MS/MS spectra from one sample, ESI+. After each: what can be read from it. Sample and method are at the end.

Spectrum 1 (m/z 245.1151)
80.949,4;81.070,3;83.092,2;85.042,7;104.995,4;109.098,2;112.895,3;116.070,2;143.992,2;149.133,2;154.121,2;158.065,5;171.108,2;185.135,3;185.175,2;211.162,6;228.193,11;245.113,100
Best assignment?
Fragments with one fitting formula: 149.133 C11H17+, 81.070 C6H9+. RT 0.5 min.

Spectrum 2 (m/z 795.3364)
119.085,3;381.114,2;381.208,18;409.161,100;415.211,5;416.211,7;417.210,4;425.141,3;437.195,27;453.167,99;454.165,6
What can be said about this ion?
Tentative composition C44H52NaO12+. A better scan would help confirm this. Confidence 0.63. RT 0.6 min.
Peak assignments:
  381.208 C24H29O4+

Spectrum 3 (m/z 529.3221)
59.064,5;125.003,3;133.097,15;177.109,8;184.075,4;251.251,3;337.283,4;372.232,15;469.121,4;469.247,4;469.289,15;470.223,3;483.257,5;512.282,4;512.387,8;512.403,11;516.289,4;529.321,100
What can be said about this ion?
Unassigned. RT 1.2 min.

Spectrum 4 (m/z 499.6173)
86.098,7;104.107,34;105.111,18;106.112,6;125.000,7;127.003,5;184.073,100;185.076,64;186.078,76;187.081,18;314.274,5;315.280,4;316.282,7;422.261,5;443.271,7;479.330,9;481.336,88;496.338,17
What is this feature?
Fragments with one fitting formula: 104.107 C5H14NO+, 86.098 C5H12N+. Possible markers: 104.107 (choline). RT 1.6 min.

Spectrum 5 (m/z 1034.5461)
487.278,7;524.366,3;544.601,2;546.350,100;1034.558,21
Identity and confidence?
Tentative composition C50H84NO21+. Some main peaks are unassigned, so the spectrum may be mixed. RT 2.2 min.

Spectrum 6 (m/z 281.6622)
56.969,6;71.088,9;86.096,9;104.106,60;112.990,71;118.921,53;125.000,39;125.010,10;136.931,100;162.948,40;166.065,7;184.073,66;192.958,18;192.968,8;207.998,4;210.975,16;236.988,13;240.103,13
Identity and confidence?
Unknown. RT 2.4 min.

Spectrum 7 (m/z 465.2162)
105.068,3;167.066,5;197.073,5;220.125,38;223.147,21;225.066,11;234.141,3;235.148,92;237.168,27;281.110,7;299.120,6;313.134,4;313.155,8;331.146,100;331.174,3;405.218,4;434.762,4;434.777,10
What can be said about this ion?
Formula candidates: C27H33N2O3S+ (84% of fragment height). RT 2.5 min.

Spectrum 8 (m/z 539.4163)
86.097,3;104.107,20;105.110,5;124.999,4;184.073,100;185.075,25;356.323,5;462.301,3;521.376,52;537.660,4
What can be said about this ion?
Tentative composition C27H60N2O6P+. Confidence 0.68. RT 2.7 min.
Possible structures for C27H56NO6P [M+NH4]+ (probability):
  0.11 CCCCCCCCCCCCCCCCCCC(COP(=O)([O-])OCC[N+](C)(C)C)OC(C)=O
  0.89 something else
Peak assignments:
  104.107 C5H14NO+
  184.073 C5H15NO4P+

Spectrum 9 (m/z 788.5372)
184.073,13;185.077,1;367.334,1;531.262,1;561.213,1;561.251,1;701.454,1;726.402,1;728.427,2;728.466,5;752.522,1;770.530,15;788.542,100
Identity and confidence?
Tentative composition C42H79NO10P+. Class: Glycerophospholipids. Confidence 0.61. RT 2.9 min.
Peak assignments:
  184.073 C5H15NO4P+
  752.522 C42H75NO8P+ loss of 2 H2O
  770.530 C42H77NO9P+ loss of H2O
  788.542 C42H79NO10P+ precursor

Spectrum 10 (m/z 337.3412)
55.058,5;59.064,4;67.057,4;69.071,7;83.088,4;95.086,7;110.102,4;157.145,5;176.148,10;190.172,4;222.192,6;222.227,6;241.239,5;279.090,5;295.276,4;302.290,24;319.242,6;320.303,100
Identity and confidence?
Fragments with one fitting formula: 95.086 C7H11+, 69.071 C5H9+. RT 3.9 min.

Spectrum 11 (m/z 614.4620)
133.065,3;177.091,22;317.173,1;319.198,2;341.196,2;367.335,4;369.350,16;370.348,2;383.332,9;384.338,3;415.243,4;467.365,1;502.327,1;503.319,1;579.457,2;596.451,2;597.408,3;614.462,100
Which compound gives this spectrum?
Unassigned. RT 4.0 min.

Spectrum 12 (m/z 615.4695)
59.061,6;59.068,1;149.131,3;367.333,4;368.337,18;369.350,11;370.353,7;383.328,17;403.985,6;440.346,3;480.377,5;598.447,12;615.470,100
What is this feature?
Neutral losses: NH3 to 598.447. Fragments with one fitting formula: 59.061 C2H7N2+. Formula candidates: C37H63N2O5+ (84% of fragment height). RT 4.4 min.

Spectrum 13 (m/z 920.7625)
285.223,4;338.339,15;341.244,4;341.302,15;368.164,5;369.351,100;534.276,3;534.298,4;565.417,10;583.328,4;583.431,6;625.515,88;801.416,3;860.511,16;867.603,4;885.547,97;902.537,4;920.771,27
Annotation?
Likely formula C59H98O6 ([M+NH4]+, ion C59H102NO6+). Class: Glycerolipids. Confidence 0.87. RT 4.5 min.
Peak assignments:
  369.351 C27H45+
  583.431 C37H59O5+
  625.515 C41H69O4+
  920.771 C59H102NO6+ precursor

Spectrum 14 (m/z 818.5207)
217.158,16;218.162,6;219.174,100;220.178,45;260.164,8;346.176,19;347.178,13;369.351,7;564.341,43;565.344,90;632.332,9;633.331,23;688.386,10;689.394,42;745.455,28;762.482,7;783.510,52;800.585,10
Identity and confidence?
Tentative composition C42H76NO14+. Confidence 0.84. RT 5.3 min.
Peak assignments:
  217.158 C15H21O+
  219.174 C15H23O+
  260.164 C16H22NO2+
  347.178 C27H23+
  369.351 C27H45+
  564.341 C27H50NO11+
  632.332 C30H50NO13+ loss of C12H26O
  688.386 C34H58NO13+ loss of C8H18O

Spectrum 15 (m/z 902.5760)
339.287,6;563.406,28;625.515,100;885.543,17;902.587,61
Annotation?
A weak lead: PI 38:5, C47H81O13P, [M+NH4]+. A better scan would help confirm this. Confidence 0.70. RT 5.4 min.
Peak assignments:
  339.287 C21H39O3+
  563.406 C30H60O7P+
  885.543 C47H82O13P+ loss of NH3

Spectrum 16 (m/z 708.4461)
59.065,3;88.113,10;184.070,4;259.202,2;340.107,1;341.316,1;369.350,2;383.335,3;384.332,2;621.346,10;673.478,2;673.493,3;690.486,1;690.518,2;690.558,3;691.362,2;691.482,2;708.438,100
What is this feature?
Fragments with one fitting formula: 88.113 C5H14N+. RT 5.4 min.

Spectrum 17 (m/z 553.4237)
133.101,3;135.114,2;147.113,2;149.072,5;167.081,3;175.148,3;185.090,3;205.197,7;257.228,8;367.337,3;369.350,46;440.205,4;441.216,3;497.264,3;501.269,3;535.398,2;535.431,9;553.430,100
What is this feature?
Tentative composition C36H57O4+. This ion alone may not settle the call. Confidence 0.61. RT 5.6 min.
Peak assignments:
  133.101 C10H13+
  175.148 C13H19+
  205.197 C15H25+
  257.228 C19H29+
  367.337 C27H43+ loss of C9H14O4
  369.350 C27H45+ loss of C9H12O4
  553.430 C36H57O4+ precursor

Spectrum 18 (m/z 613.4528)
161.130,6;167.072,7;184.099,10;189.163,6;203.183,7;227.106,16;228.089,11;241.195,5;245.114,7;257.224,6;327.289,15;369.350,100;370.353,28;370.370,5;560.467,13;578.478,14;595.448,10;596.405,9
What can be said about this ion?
Tentative composition C37H61N2O5+. Confidence 0.52. RT 5.6 min.
Possible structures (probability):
  0.08 CC(C)CCCC(C)C1CCC2C3CC=C4CC(OC5OC(Cn6cc[n+](C)c6)C(O)C(O)C5O)CCC4(C)C3CCC12C as [M]+
  0.03 C=CCNC(=O)C12CCC(C)(C)CC1C1=CCC3C4(C)CC(OC(C)=O)C(OC(C)=O)C(C)(C)C4CCC3(C)C1(C)CC2 as [M+NH4]+
  0.89 something else
Peak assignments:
  189.163 C14H21+
  227.106 C15H15O2+
  241.195 C18H25+
  245.114 C10H17N2O5+
  257.224 C14H29N2O2+
  327.289 C20H39O3+
  370.370 C23H48NO2+
  595.448 C37H59N2O4+ loss of H2O

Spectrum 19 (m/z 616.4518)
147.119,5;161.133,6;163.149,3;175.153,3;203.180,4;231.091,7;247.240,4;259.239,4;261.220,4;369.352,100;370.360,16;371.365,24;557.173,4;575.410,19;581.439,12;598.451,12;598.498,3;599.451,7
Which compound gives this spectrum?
Tentative composition C37H62NO6+. Confidence 0.62. RT 5.6 min.
Possible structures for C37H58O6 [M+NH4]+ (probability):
  0.39 CC(=O)OCC1OC(OC2CCC3(C)C(=CCC4C3CCC3(C)C(C(C)CCCC(C)C)CCC43)C2)C=CC1OC(C)=O
  0.61 something else
Peak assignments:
  161.133 C12H17+
  261.220 C18H29O+
  369.352 C27H45+
  371.365 C27H47+
  598.451 C37H60NO5+ loss of H2O

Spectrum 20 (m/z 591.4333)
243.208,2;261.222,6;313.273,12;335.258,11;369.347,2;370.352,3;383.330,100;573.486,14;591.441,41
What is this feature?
Formula candidates: C34H59N2O6+ (85% of fragment height). RT 5.8 min.

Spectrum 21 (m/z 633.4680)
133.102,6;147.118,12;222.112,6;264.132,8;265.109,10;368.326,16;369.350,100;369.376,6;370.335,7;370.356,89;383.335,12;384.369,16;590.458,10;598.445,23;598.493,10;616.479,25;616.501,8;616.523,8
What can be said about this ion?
Fragments with one fitting formula: 147.118 C11H15+, 133.102 C10H13+. RT 5.8 min.

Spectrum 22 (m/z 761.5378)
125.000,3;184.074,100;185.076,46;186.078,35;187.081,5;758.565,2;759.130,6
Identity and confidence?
Tentative composition C40H78N2O9P+. A better scan would help confirm this. Confidence 0.73. RT 6.3 min.
Peak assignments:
  184.074 C5H15NO4P+
  186.078 C8H12NO4+

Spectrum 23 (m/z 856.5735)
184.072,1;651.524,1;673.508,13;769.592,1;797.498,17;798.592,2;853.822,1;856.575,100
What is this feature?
Tentative composition C48H84NNaO8P+. RT 6.7 min.

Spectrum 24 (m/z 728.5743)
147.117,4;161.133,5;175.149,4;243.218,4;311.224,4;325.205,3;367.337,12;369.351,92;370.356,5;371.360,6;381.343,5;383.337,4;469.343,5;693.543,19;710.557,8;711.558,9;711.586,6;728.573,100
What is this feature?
Neutral losses: H2O + NH3 to 693.543. Fragments with one fitting formula: 161.133 C12H17+. RT 7.1 min.

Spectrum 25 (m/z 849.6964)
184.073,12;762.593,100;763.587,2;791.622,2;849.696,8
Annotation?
The ion is C47H98N2O8P+. RT 7.3 min.

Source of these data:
Organism or sample type: Rattus norvegicus
Feeding state: Fed
Time: 52 weeks of diet
Material: plasma
Genotype: low capacity runner
Treatment: ad libitum feeding
Method: reversed phase LC-QTOF
Title: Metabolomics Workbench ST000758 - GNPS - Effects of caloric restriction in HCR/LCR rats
